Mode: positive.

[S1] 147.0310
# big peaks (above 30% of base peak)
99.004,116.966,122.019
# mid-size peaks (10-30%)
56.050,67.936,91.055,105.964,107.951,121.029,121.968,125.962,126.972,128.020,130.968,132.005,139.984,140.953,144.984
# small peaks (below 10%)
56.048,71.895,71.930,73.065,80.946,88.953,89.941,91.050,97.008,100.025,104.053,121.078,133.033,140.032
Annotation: Fragments with one fitting formula: 56.050 C3H6N+. tR 1.9 min.

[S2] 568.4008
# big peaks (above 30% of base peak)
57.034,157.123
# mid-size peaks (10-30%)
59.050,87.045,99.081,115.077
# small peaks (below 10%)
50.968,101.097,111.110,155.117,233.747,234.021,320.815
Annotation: C28H58NO10+; most likely C28H54O10 as [M+NH4]+. No structure assigned. Estimated probability 0.84. tR 5.4 min.
Peak assignments: m/z 57.034 C3H5O+; m/z 59.050 C3H7O+; m/z 87.045 C4H7O2+; m/z 99.081 C6H11O+; m/z 101.097 C6H13O+; m/z 115.077 C6H11O2+; m/z 157.123 C9H17O2+

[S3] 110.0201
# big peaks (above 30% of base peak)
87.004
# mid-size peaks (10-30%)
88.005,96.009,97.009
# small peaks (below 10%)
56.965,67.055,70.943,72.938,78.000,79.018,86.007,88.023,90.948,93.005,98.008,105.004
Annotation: Unknown. tR 2.3 min.

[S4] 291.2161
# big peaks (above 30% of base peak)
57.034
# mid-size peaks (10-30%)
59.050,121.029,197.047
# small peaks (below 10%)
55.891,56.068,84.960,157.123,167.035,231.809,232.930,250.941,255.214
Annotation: Formula candidates: C15H31O5+ 0.57. If right, neutral C15H30O5, [M+H]+. Assuming C15H31O5+: fragment formulas: 157.123 C9H17O2+, 59.050 C3H7O+, 57.034 C3H5O+. tR 3.8 min.

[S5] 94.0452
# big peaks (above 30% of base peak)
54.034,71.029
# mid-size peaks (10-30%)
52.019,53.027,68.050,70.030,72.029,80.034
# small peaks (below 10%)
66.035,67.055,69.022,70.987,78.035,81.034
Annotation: Unassigned. tR 5.2 min.

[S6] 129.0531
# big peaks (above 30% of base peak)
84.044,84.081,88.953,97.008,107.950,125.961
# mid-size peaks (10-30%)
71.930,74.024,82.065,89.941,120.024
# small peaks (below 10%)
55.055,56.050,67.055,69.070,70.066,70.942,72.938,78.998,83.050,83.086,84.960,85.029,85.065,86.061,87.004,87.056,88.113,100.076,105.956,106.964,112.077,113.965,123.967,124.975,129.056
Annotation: Fragments with one fitting formula: 84.044 C4H6NO+, 74.024 C2H4NO2+. Often a marker: 84.044 (glutamate or glutamine fragment); isomers are possible. tR 1.0 min.

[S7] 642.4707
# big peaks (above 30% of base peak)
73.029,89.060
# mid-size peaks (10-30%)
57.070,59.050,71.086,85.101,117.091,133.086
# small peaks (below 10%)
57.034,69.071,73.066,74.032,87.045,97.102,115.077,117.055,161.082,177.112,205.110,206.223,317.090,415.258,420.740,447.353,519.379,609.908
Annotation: Fragments with one fitting formula: 89.060 C4H9O2+, 87.045 C4H7O2+, 85.101 C6H13+, 73.029 C3H5O2+, 71.086 C5H11+, 59.050 C3H7O+, 57.070 C4H9+. Often a marker: 89.060 (polyethylene glycol unit); isomers are possible. tR 5.7 min.

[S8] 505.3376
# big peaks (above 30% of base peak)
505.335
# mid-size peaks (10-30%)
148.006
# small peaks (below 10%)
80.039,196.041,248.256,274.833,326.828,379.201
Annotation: Ion formula C24H50NaO9+; adduct and structure open. This ion alone may not settle the call. tR 3.9 min.

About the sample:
Acquired on: Q-Exactive
Run type: blank
Study: Mouse Fecal Metabolites
